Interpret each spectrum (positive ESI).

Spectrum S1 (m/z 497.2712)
230.1133 999 "C9H16N3O4+"; 155.0813 310 "C7H11N2O2+"; 127.0864 248 "C6H11N2O+"; 213.0867 149; 86.0964 89 "C5H12N+"; 133.0605 63 "C4H9N2O3+"; 497.2741 50 "C22H37N6O7+ (precursor)"; 185.0918 36; 268.1648 36; 240.1699 34
Result: Tentatively CCC(C)C(NC(=O)C1CCCN1C(=O)CN)C(=O)N1CCCC1C(=O)NC(CC(N)=O)C(=O)O or a related isomer (C22H36N6O7, [M+H]+). Class: Polypeptides. Retention time: 103 s.
Possible structures for C22H36N6O7 [M+H]+ (probability): CCC(C)C(NC(=O)C1CCCN1C(=O)CN)C(=O)N1CCCC1C(=O)NC(CC(N)=O)C(=O)O 30% | CC(C)CC(NC(=O)C1CCCN1C(=O)CN)C(=O)N1CCCC1C(=O)NC(CC(N)=O)C(=O)O (in silico) 10% | other 60%

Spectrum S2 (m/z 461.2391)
461.2393 999 "C23H33N4O6+ (precursor)"; 217.1334 552 "C13H17N2O+"; 120.0806 544 "C8H10N+"; 245.1280 292 "C14H17N2O2+"; 342.1833 271; 104.0527 236; 364.1862 230 "C18H26N3O5+"; 98.0599 207 "C5H8NO+"; 126.0548 203 "C6H8NO2+"; 86.0964 202 "C5H12N+"
Result: Likely formula C23H32N4O6 ([M+H]+, ion C23H33N4O6+). Retention time: 114 s.

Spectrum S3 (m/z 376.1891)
233.1281 999 "C13H17N2O2+"; 312.1909 468 "C15H26N3O4+"; 376.1899 393 "C16H30N3O5S+ (precursor)"; 229.1544 353 "C11H21N2O3+"; 261.1228 351 "C14H17N2O3+"; 136.0755 331 "C8H10NO+"; 155.0813 329 "C7H11N2O2+"; 116.0704 308 "C5H10NO2+"; 181.0968 286 "C9H13N2O2+"; 279.1334 265 "C14H19N2O4+"
Result: Tentative composition C16H30N3O5S+. Retention time: 79 s.

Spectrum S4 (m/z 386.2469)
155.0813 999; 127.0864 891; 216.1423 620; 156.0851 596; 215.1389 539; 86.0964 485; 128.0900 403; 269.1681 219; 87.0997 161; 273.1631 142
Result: Low-mass fragments fit 86.0964 C5H12N+. Candidate ion formulas, none certain: C19H36N3O3S+ (score 0.46, explains 87%). Retention time: 114 s.

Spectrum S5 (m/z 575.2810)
120.0806 999 "C8H10N+"; 217.1333 956 "C13H17N2O+"; 428.2133 659 "C18H30N5O7+"; 331.1605 622 "C13H23N4O6+"; 245.1280 545 "C14H17N2O2+"; 226.1183 495 "C10H16N3O3+"; 575.2816 424 "C27H39N6O8+ (precursor)"; 216.0978 210 "C8H14N3O4+"; 115.0864 177 "C5H11N2O+"; 98.0599 156 "C5H8NO+"
Result: Likely NC(=O)CCC(NC(=O)C1CCCN1C(=O)C1CCCN1C(=O)C(N)Cc1ccccc1)C(=O)NC(CO)C(=O)O or a close isomer (C27H38N6O8, [M+H]+). Class: Polypeptides. Retention time: 98 s.
Possible structures for C27H38N6O8 [M+H]+ (probability): NC(=O)CCC(NC(=O)C1CCCN1C(=O)C1CCCN1C(=O)C(N)Cc1ccccc1)C(=O)NC(CO)C(=O)O 79% | other 21%

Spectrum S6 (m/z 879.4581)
454.2289 999; 187.1075 743 "C8H15N2O3+"; 127.0864 557 "C6H11N2O+"; 155.0813 452 "C7H11N2O2+"; 357.1765 350; 511.2503 348; 183.1489 300 "C10H19N2O+"; 879.4569 283 "C39H63N10O13+ (precursor)"; 268.1279 181; 244.1289 135
Result: Tentative composition C39H63N10O13+. Retention time: 118 s.

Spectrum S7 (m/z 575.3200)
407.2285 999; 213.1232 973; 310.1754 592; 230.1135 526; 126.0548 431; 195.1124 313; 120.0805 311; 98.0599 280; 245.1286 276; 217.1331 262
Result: Low-mass fragments fit 120.0805 C8H10N+. Retention time: 134 s.

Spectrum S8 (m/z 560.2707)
245.1123 999 "C10H17N2O5+"; 169.0969 326 "C8H13N2O2+"; 141.1020 313 "C7H13N2O+"; 120.0806 312 "C8H10N+"; 560.2706 136 "C27H38N5O8+ (precursor)"; 392.1809 132 "C19H26N3O6+"; 316.1649 97 "C17H22N3O3+"; 217.1335 79 "C13H17N2O+"; 148.0601 34; 298.1542 29
Result: Likely CC(N)C(=O)N1CCCC1C(=O)NC(Cc1ccccc1)C(=O)N1CCCC1C(=O)NC(CCC(=O)O)C(=O)O or a close isomer (C27H37N5O8, [M+H]+). Class: Polypeptides. Retention time: 127 s.
Possible structures for C27H37N5O8 [M+H]+ (probability): CC(N)C(=O)N1CCCC1C(=O)NC(Cc1ccccc1)C(=O)N1CCCC1C(=O)NC(CCC(=O)O)C(=O)O 77% | other 23%

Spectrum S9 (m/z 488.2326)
318.1289 999 "C12H20N3O7+"; 86.0600 747 "C4H8NO+"; 171.0761 427 "C7H11N2O3+"; 143.0813 283 "C6H11N2O2+"; 205.0816 165 "C7H13N2O5+"; 244.1652 125 "C11H22N3O3+"; 143.1177 103 "C7H15N2O+"; 86.0964 82 "C5H12N+"; 217.1335 79 "C13H17N2O+"; 244.1287 71 "C10H18N3O4+"
Result: Tentatively CC(C)CC(NC(=O)CN)C(=O)N1CC(O)CC1C(=O)NCC(=O)NC(CCC(=O)O)C(=O)O or a related isomer (C20H33N5O9, [M+H]+). Retention time: 61 s.
Possible structures for C20H33N5O9 [M+H]+ (probability): CC(C)CC(NC(=O)CN)C(=O)N1CC(O)CC1C(=O)NCC(=O)NC(CCC(=O)O)C(=O)O 41% | CCC(C)C(NC(=O)CN)C(=O)N1CC(O)CC1C(=O)NCC(=O)NC(CCC(=O)O)C(=O)O (in silico) 4% | other 55%

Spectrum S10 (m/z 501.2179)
102.0548 999 "C4H8NO2+"; 84.0444 885 "C4H6NO+"; 197.1281 741 "C10H17N2O2+"; 259.0920 619 "C10H15N2O6+"; 148.0602 543 "C5H10NO4+"; 130.0497 429 "C5H8NO3+"; 241.0816 427 "C10H13N2O5+"; 86.0964 313 "C5H12N+"; 225.1232 309 "C11H17N2O3+"; 354.1654 93 "C16H24N3O6+"
Result: Likely formula C21H32N4O10 ([M+H]+, ion C21H33N4O10+). Retention time: 112 s.
Possible structures for C21H32N4O10 [M+H]+ (probability): CC(C)CC(NC(=O)C1CCC(=O)N1)C(=O)NC(CCC(=O)O)C(=O)NC(CCC(=O)O)C(=O)O (in silico) 13% | CCC(C)C(NC(=O)C1CCC(=O)N1)C(=O)NC(CCC(=O)O)C(=O)NC(CCC(=O)O)C(=O)O (in silico) 5% | other 82%

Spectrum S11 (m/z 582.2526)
582.2526 999 "C27H37N5NaO8+ (precursor)"; 453.2097 381 "C22H30N4NaO5+"; 356.1572 193; 310.1516 134; 338.1458 51; 564.2412 44 "C27H35N5NaO7+"; 188.0679 35 "C9H11NNaO2+"; 536.2473 34 "C26H35N5NaO6+"; 209.0901 34; 435.2003 26
Result: Likely CC(N)C(=O)N1CCCC1C(=O)NC(Cc1ccccc1)C(=O)N1CCCC1C(=O)NC(CCC(=O)O)C(=O)O or a close isomer (C27H37N5O8, [M+Na]+). Retention time: 127 s.
Possible structures for C27H37N5O8 [M+Na]+ (probability): CC(N)C(=O)N1CCCC1C(=O)NC(Cc1ccccc1)C(=O)N1CCCC1C(=O)NC(CCC(=O)O)C(=O)O 74% | other 26%

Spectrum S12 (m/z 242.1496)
197.1281 999 "C10H17N2O2+"; 225.1232 694 "C11H17N2O3+"; 86.0964 613 "C5H12N+"; 129.0656 384 "C5H9N2O2+"; 84.0444 340 "C4H6NO+"; 169.1332 60 "C9H17N2O+"; 225.1596 39; 141.0655 32; 242.1500 27 "C11H20N3O3+ (precursor)"
Result: Tentatively CC(C)CC1NC(=O)C(CCC(N)=O)NC1=O or a related isomer (C11H19N3O3, [M+H]+). Class: Carboxylic acids and derivatives. Retention time: 56 s.
Possible structures for C11H19N3O3 [M+H]+ (probability): CC(C)CC1NC(=O)C(CCC(N)=O)NC1=O 64% | 3-(5-butan-2-yl-3,6-dioxopiperazin-2-yl)propanamide, CCC(C)C1NC(=O)C(CCC(N)=O)NC1=O (in silico) 3% | other 33%

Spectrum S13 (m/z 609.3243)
227.1024 999; 342.1656 541 "C15H24N3O6+"; 199.1074 452 "C9H15N2O3+"; 169.0970 311 "C8H13N2O2+"; 141.1020 230 "C7H13N2O+"; 116.0704 150 "C5H10NO2+"; 609.3255 110 "C28H45N6O9+ (precursor)"; 268.1650 64 "C13H22N3O3+"; 494.2605 57 "C23H36N5O7+"; 169.1333 51 "C9H17N2O+"
Result: Tentative composition C28H45N6O9+. Retention time: 114 s.

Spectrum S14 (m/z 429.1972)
205.0817 999 "C7H13N2O5+"; 159.0763 606 "C6H11N2O3+"; 197.1282 349 "C10H17N2O2+"; 90.0549 298 "C3H8NO2+"; 86.0964 273 "C5H12N+"; 84.0444 102 "C4H6NO+"; 225.1232 102 "C11H17N2O3+"; 88.0393 91 "C3H6NO2+"; 187.0711 86 "C7H11N2O4+"; 141.0656 57 "C6H9N2O2+"
Result: Likely formula C18H28N4O8 ([M+H]+, ion C18H29N4O8+). Retention time: 113 s.

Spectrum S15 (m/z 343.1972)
309.1436 999; 229.1543 784 "C11H21N2O3+"; 239.1386 689 "C12H19N2O3+"; 267.1333 546 "C13H19N2O4+"; 155.0812 434 "C7H11N2O2+"; 127.0863 408 "C6H11N2O+"; 86.0964 359 "C5H12N+"; 326.1701 314 "C15H24N3O5+"; 343.1948 244 "C15H27N4O5+ (precursor)"; 184.1077 213 "C8H14N3O2+"
Result: Tentative composition C15H27N4O5+. Retention time: 63 s.

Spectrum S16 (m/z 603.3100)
244.1288 999 "C10H18N3O4+"; 247.1106 816 "C18H15O+"; 417.1796 683 "C20H25N4O6+"; 603.3138 350 "C29H43N6O8+ (precursor)"; 147.0762 327 "C5H11N2O3+"; 169.1334 207 "C9H17N2O+"; 136.0756 200 "C8H10NO+"; 127.0864 188 "C6H11N2O+"; 171.0761 178 "C7H11N2O3+"; 197.1283 178 "C10H17N2O2+"
Result: Tentatively CC(C)C(N)C(=O)N1CCCC1C(=O)NC(Cc1ccc(O)cc1)C(=O)N1CCCC1C(=O)NC(CCC(N)=O)C(=O)O or a related isomer (C29H42N6O8, [M+H]+). Class: Polypeptides. A better scan would help confirm this. Retention time: 111 s.
Possible structures for C29H42N6O8 [M+H]+ (probability): CC(C)C(N)C(=O)N1CCCC1C(=O)NC(Cc1ccc(O)cc1)C(=O)N1CCCC1C(=O)NC(CCC(N)=O)C(=O)O 66% | other 34%

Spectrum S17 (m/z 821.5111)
480.2815 999; 337.2227 777; 365.2178 723; 183.1490 675 "C10H19N2O+"; 155.0813 666 "C7H11N2O2+"; 252.1337 271 "C12H18N3O3+"; 211.1436 125 "C11H19N2O2+"; 240.1700 109 "C12H22N3O2+"; 268.1645 74 "C13H22N3O3+"; 127.0864 66 "C6H11N2O+"
Result: Likely formula C20H34N4O5 ([2M+H]+, ion C40H69N8O10+). Another ion of the same compound would help confirm this. Retention time: 130 s.

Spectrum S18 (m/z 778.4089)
454.2290 999; 127.0864 998 "C6H11N2O+"; 187.1074 987 "C8H15N2O3+"; 155.0813 918 "C7H11N2O2+"; 778.4088 905 "C35H56N9O11+ (precursor)"; 357.1765 476; 511.2501 323; 183.1489 233 "C10H19N2O+"; 268.1287 214; 250.1549 213 "C13H20N3O2+"
Result: Likely formula C35H55N9O11 ([M+H]+, ion C35H56N9O11+). Class: Polypeptides. Retention time: 117 s.
Possible structures for C35H55N9O11 [M+H]+ (probability): CC(C)CC(NC(=O)C1CCCN1C(=O)CN)C(=O)NCC(=O)N1CCCC1C(=O)N1CC(O)CC1C(=O)NCC(=O)N1CCCC1C(=O)NC(C)C(=O)O (in silico) 11% | other 89%

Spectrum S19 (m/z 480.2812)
155.0813 999 "C7H11N2O2+"; 183.1489 971 "C10H19N2O+"; 337.2227 862 "C17H29N4O3+"; 365.2179 557 "C18H29N4O4+"; 252.1338 314 "C12H18N3O3+"; 480.2811 189 "C23H38N5O6+ (precursor)"; 127.0863 175 "C6H11N2O+"; 240.1703 160 "C12H22N3O2+"; 211.1439 147 "C11H19N2O2+"; 116.0704 83 "C5H10NO2+"
Result: Tentatively CCC(C)C(NC(=O)C1CCCN1C(=O)CNC(=O)C1CCCN1)C(=O)N1CCCC1C(=O)O or a related isomer (C23H37N5O6, [M+H]+). Class: Polypeptides. Retention time: 129 s.
Possible structures for C23H37N5O6 [M+H]+ (probability): CCC(C)C(NC(=O)C1CCCN1C(=O)CNC(=O)C1CCCN1)C(=O)N1CCCC1C(=O)O 57% | CC(C)CC(NC(=O)C1CCCN1C(=O)CNC(=O)C1CCCN1)C(=O)N1CCCC1C(=O)O (in silico) 3% | other 40%

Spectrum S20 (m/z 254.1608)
195.1124 999 "C10H15N2O2+"; 254.1607 882 "C11H20N5O2+ (precursor)"; 194.1284 156 "C10H16N3O+"; 167.1176 86 "C9H15N2O+"; 237.1342 57 "C11H17N4O2+"; 125.0708 38; 98.0599 23; 237.1593 21
Result: Tentatively Verpacamide A, NC(N)=NCCCC1NC(=O)C2CCCN2C1=O or a related isomer (C11H19N5O2, [M+H]+). Class: Carboxylic acids and derivatives. Retention time: 32 s.
Possible structures for C11H19N5O2 [M+H]+ (probability): Verpacamide A, NC(N)=NCCCC1NC(=O)C2CCCN2C1=O 60% | other 40%

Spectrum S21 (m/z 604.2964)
169.1333 999 "C9H17N2O+"; 136.0755 922 "C8H10NO+"; 227.1024 790 "C10H15N2O4+"; 233.1281 739 "C13H17N2O2+"; 261.1229 735 "C14H17N2O3+"; 489.2337 704 "C24H33N4O7+"; 197.1281 688 "C10H17N2O2+"; 326.1704 544 "C15H24N3O5+"; 116.0704 522 "C5H10NO2+"; 604.2968 476 "C29H42N5O9+ (precursor)"
Result: Likely beta-casochemotide-1, CC(C)C(NC(=O)C1CCCN1C(=O)C(N)Cc1ccc(O)cc1)C(=O)NC(CCC(=O)O)C(=O)N1CCCC1C(=O)O or a close isomer (C29H41N5O9, [M+H]+). Class: Polypeptides. Retention time: 118 s.
Possible structures for C29H41N5O9 [M+H]+ (probability): beta-casochemotide-1, CC(C)C(NC(=O)C1CCCN1C(=O)C(N)Cc1ccc(O)cc1)C(=O)NC(CCC(=O)O)C(=O)N1CCCC1C(=O)O 79% | other 21%

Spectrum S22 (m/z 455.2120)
229.1180 999 "C10H17N2O4+"; 183.1125 966 "C9H15N2O2+"; 102.0548 809 "C4H8NO2+"; 181.0969 690 "C9H13N2O2+"; 84.0444 540 "C4H6NO+"; 209.0918 489 "C10H13N2O3+"; 118.0860 306 "C5H12NO2+"; 338.1339 300 "C15H20N3O6+"; 247.1284 87 "C10H19N2O5+"; 211.1074 76 "C10H15N2O3+"
Result: Likely formula C20H32N4O9 ([M+H-H2O]+, ion C20H31N4O8+). A better scan would help confirm this. Retention time: 117 s.
Possible structures for C20H32N4O9 [M+H-H2O]+ (probability): CC(C)C(NC(=O)C(CCC(=O)O)NC(=O)C1CCCN1C(=O)C(N)CCC(=O)O)C(=O)O (in silico) 13% | other 87%

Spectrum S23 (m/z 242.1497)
197.1281 999 "C10H17N2O2+"; 86.0964 868 "C5H12N+"; 225.1232 820 "C11H17N2O3+"; 84.0444 360 "C4H6NO+"; 129.0656 152 "C5H9N2O2+"; 141.0656 124 "C6H9N2O2+"; 113.0708 26; 207.1125 25; 242.1506 23 "C11H20N3O3+ (precursor)"
Result: Tentatively CC(C)CC1NC(=O)C(CCC(N)=O)NC1=O or a related isomer (C11H19N3O3, [M+H]+). Class: Carboxylic acids and derivatives. Retention time: 85 s.
Possible structures for C11H19N3O3 [M+H]+ (probability): CC(C)CC1NC(=O)C(CCC(N)=O)NC1=O 64% | 3-(5-butan-2-yl-3,6-dioxopiperazin-2-yl)propanamide, CCC(C)C1NC(=O)C(CCC(N)=O)NC1=O (in silico) 3% | other 33%

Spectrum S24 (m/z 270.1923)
270.1920 999 "C12H24N5O2+ (precursor)"; 211.1438 982 "C11H19N2O2+"; 183.1489 287 "C10H19N2O+"; 253.1654 172 "C12H21N4O2+"; 183.1129 91 "C9H15N2O2+"; 98.0599 66 "C5H8NO+"; 210.1600 43 "C11H20N3O+"; 86.0964 43 "C5H12N+"; 229.1182 42; 118.0861 39
Result: Tentatively cyclo(L-Leu-Arg), CC(C)CC1NC(=O)C(CCCNC(=N)N)NC1=O or a related isomer (C12H23N5O2, [M+H]+). Class: Carboxylic acids and derivatives. Retention time: 59 s.
Possible structures for C12H23N5O2 [M+H]+ (probability): cyclo(L-Leu-Arg), CC(C)CC1NC(=O)C(CCCNC(=N)N)NC1=O 42% | CCC(C)C1NC(=O)C(CCCNC(=N)N)NC1=O (in silico) 8% | other 50%

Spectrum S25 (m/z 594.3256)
155.0812 999 "C7H11N2O2+"; 183.1489 912 "C10H19N2O+"; 337.2226 715; 230.1132 500; 365.2178 430; 594.3240 361 "C27H44N7O8+ (precursor)"; 252.1338 324 "C12H18N3O3+"; 240.1702 192 "C12H22N3O2+"; 127.0863 165 "C6H11N2O+"; 213.0867 80
Result: Tentatively CCC(C)C(NC(=O)C1CCCN1C(=O)CNC(=O)C1CCCN1)C(=O)N1CCCC1C(=O)NC(CC(N)=O)C(=O)O or a related isomer (C27H43N7O8, [M+H]+). Retention time: 107 s.
Possible structures for C27H43N7O8 [M+H]+ (probability): CCC(C)C(NC(=O)C1CCCN1C(=O)CNC(=O)C1CCCN1)C(=O)N1CCCC1C(=O)NC(CC(N)=O)C(=O)O 70% | CC(C)CC(NC(=O)C1CCCN1C(=O)CNC(=O)C1CCCN1)C(=O)N1CCCC1C(=O)NC(CC(N)=O)C(=O)O (in silico) 4% | other 26%

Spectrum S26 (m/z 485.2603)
243.1336 999 "C11H19N2O4+"; 197.1281 849 "C10H17N2O2+"; 132.1017 565 "C6H14NO2+"; 86.0964 468 "C5H12N+"; 84.0444 257 "C4H6NO+"; 225.1232 91 "C11H17N2O3+"; 129.0656 61 "C5H9N2O2+"; 141.0656 61 "C6H9N2O2+"
Result: Tentative composition C22H37N4O8+. Class: Carboxylic acids and derivatives. Retention time: 116 s.

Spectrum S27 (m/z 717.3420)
263.1385 999 "C14H19N2O3+"; 116.0704 654 "C5H10NO2+"; 360.1914 483 "C19H26N3O4+"; 120.0806 365 "C8H10N+"; 229.1181 140; 183.1126 66 "C9H15N2O2+"; 102.0548 59 "C4H8NO2+"; 338.1341 45 "C15H20N3O6+"; 247.1291 38; 181.0969 38
Result: Tentative composition C34H49N6O11+. Retention time: 118 s.

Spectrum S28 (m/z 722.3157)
428.2133 999; 331.1607 224; 226.1182 221 "C10H16N3O3+"; 216.0975 118; 328.1651 107; 217.0817 103; 267.1156 102; 323.1706 98; 203.1175 84 "C12H15N2O+"; 126.0547 76 "C6H8NO2+"
Result: Tentative composition C32H48N7O10S+. Retention time: 129 s.
Possible structures for C32H47N7O10S [M+H]+ (probability): CS(=O)CCC(N)C(=O)NC(Cc1ccccc1)C(=O)N1CCCC1C(=O)N1CCCC1C(=O)NC(CCC(N)=O)C(=O)NC(CO)C(=O)O (in silico) 10% | other 90%

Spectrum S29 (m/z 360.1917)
263.1384 999 "C14H19N2O3+"; 360.1914 588 "C19H26N3O4+ (precursor)"; 229.1543 147 "C11H21N2O3+"; 126.0547 120 "C6H8NO2+"; 98.0599 112 "C5H8NO+"; 195.1124 69 "C10H15N2O2+"; 104.0526 50; 166.0860 39; 120.0806 37; 217.1332 33
Result: Tentatively Pro-Pro-Phe, O=C(O)C(Cc1ccccc1)NC(=O)C1CCCN1C(=O)C1CCCN1 or a related isomer (C19H25N3O4, [M+H]+). Retention time: 128 s.
Possible structures for C19H25N3O4 [M+H]+ (probability): Pro-Pro-Phe, O=C(O)C(Cc1ccccc1)NC(=O)C1CCCN1C(=O)C1CCCN1 55% | Pro-Phe-Pro, O=C(NC(Cc1ccccc1)C(=O)N1CCCC1C(=O)O)C1CCCN1 9% | other 36%

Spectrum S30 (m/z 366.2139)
223.1552 999 "C11H19N4O+"; 110.0711 960 "C5H8N3+"; 251.1498 879 "C12H19N4O2+"; 178.1336 333 "C10H16N3+"; 203.1022 329 "C8H15N2O4+"; 136.0755 150 "C8H10NO+"; 366.2135 125 "C17H28N5O4+ (precursor)"; 138.0660 121 "C6H8N3O+"; 116.0704 114 "C5H10NO2+"; 229.1544 108 "C11H21N2O3+"
Result: Likely formula C17H27N5O4 ([M+H]+, ion C17H28N5O4+). Retention time: 36 s.
Possible structures for C17H27N5O4 [M+H]+ (probability): CCC(C)C(NC(=O)C(N)Cc1cnc[nH]1)C(=O)N1CCCC1C(=O)O 17% | CC(C)CC(NC(=O)C(N)Cc1cnc[nH]1)C(=O)N1CCCC1C(=O)O 16% | other 67%

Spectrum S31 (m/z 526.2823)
169.1333 999 "C9H17N2O+"; 413.2389 618 "C19H33N4O6+"; 183.1486 585 "C10H19N2O+"; 211.1439 486 "C11H19N2O2+"; 197.1282 393 "C10H17N2O2+"; 86.0964 368 "C5H12N+"; 316.1856 351 "C14H26N3O5+"; 314.2065 302 "C15H28N3O4+"; 310.1401 211 "C14H20N3O5+"; 98.0597 201 "C5H8NO+"
Result: Tentative composition C24H40N5O8+. A better scan would help confirm this. Retention time: 133 s.
Possible structures for C24H39N5O8 [M+H]+ (probability): CC(C)C(NC(=O)C(NC(=O)C1CCCN1C(=O)C(NC(=O)C1CCC(=O)N1)C(C)O)C(C)C)C(=O)O (in silico) 10% | other 90%

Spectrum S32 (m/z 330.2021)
217.1180 999 "C9H17N2O4+"; 120.0653 266 "C4H10NO3+"; 86.0964 204 "C5H12N+"; 183.1488 176 "C10H19N2O+"; 183.1127 153 "C9H15N2O2+"; 136.0616 133 "C4H10NO4+"; 211.1437 127 "C11H19N2O2+"; 330.2014 124 "C15H28N3O5+ (precursor)"; 102.0548 75 "C4H8NO2+"; 199.1072 59 "C9H15N2O3+"
Result: Tentatively Ile-Pro-Thr, CCC(C)C(N)C(=O)N1CCCC1C(=O)NC(C(=O)O)C(C)O or a related isomer (C15H27N3O5, [M+H]+). Retention time: 34 s.
Possible structures for C15H27N3O5 [M+H]+ (probability): Ile-Pro-Thr, CCC(C)C(N)C(=O)N1CCCC1C(=O)NC(C(=O)O)C(C)O 23% | Leu-Pro-Thr, CC(C)CC(N)C(=O)N1CCCC1C(=O)NC(C(=O)O)C(C)O 9% | other 68%

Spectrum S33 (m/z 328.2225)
229.1544 999 "C11H21N2O3+"; 215.1389 559 "C10H19N2O3+"; 328.2224 188 "C16H30N3O4+ (precursor)"; 183.1489 169 "C10H19N2O+"; 169.1333 146 "C9H17N2O+"; 197.1281 136 "C10H17N2O2+"; 86.0964 121 "C5H12N+"; 211.1438 91 "C11H19N2O2+"; 116.0704 33; 98.0599 27
Result: Tentatively CCC(C)C(NC(=O)C1CCCN1C(=O)C(N)C(C)C)C(=O)O or a related isomer (C16H29N3O4, [M+H]+). Retention time: 106 s.
Possible structures for C16H29N3O4 [M+H]+ (probability): Ile-Pro-Val, CCC(C)C(N)C(=O)N1CCCC1C(=O)NC(C(=O)O)C(C)C 28% | Leu-Pro-Val, CC(C)CC(N)C(=O)N1CCCC1C(=O)NC(C(=O)O)C(C)C 14% | Diprotin B, CC(C)CC(NC(=O)C1CCCN1C(=O)C(N)C(C)C)C(=O)O 8% | CCC(C)C(NC(=O)C1CCCN1C(=O)C(N)C(C)C)C(=O)O 6% | other 44%

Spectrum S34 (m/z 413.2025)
132.0653 999 "C5H10NO3+"; 86.0964 272 "C5H12N+"; 86.0600 202 "C4H8NO+"; 254.1494 20
Result: Likely formula C18H28N4O7 ([M+H]+, ion C18H29N4O7+). Retention time: 107 s.

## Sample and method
Source: Pseudomonas
Mass spectrometer: Q Exactive
Study design: Bioactivity-guided fractionation of a crude Pseudomonas extract. The extract was separated by solid-phase extraction steps and numbered fractions, which were analysed by LC-MS/MS.
Data set: Fractions Pseudomonas
